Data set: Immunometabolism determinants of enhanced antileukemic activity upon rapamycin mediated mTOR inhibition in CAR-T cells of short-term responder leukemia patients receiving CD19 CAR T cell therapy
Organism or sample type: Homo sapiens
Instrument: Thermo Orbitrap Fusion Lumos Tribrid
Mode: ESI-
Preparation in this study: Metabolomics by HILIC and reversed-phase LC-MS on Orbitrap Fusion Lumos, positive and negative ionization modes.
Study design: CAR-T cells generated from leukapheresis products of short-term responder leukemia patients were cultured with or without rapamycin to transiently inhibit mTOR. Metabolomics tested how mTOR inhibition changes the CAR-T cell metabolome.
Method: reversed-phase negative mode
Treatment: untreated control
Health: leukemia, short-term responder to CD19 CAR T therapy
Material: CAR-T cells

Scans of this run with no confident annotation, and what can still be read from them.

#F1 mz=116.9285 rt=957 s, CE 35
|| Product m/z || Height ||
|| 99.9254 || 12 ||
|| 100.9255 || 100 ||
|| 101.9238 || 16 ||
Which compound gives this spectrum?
Reads as inorganic or metal-containing ion. Estimated probability 0.80.

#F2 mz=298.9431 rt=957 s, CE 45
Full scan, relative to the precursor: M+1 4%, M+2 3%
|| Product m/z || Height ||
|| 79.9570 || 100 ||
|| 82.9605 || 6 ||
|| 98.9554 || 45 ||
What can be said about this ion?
Reads as inorganic or metal-containing ion. Estimated probability 0.80.

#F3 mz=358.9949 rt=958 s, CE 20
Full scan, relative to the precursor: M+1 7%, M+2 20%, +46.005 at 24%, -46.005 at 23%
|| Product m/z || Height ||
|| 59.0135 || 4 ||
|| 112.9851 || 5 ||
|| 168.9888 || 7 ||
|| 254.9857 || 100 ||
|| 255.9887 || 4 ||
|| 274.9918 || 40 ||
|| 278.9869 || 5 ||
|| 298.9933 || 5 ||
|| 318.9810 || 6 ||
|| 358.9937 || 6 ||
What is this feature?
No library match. Candidate ion formulas, none certain: C15H7ClF3O5- (score 0.22, explains 66%).

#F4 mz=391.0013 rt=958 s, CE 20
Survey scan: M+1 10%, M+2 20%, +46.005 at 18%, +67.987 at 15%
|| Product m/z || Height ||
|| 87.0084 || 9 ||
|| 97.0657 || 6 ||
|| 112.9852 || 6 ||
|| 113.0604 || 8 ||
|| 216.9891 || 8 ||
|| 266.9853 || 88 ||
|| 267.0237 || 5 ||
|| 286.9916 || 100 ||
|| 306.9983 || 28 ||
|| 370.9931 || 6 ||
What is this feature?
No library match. No confident formula.

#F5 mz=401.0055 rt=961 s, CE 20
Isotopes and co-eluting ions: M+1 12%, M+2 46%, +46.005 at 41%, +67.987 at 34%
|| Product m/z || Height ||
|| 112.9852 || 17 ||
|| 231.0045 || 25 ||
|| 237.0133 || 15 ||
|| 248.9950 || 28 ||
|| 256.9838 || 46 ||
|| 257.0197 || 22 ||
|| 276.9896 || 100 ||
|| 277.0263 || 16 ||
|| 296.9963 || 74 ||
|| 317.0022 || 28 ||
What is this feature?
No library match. No confident formula.

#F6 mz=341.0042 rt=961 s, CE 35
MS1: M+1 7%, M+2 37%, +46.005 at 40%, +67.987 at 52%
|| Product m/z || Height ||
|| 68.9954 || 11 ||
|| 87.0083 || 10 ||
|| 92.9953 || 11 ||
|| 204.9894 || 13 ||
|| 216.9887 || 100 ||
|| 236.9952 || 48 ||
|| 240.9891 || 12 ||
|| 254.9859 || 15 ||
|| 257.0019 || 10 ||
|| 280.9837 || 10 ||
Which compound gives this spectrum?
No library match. No confident formula.

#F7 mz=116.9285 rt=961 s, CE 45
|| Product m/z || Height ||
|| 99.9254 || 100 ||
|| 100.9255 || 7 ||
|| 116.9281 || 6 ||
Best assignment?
Reads as inorganic or metal-containing ion. A better scan would help confirm this. Estimated probability 0.78.

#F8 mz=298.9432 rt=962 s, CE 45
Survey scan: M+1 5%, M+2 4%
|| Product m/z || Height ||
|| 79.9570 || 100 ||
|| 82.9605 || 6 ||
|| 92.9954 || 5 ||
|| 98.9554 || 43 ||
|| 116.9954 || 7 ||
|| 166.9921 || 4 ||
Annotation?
Reads as inorganic or metal-containing ion. Estimated probability 0.80.
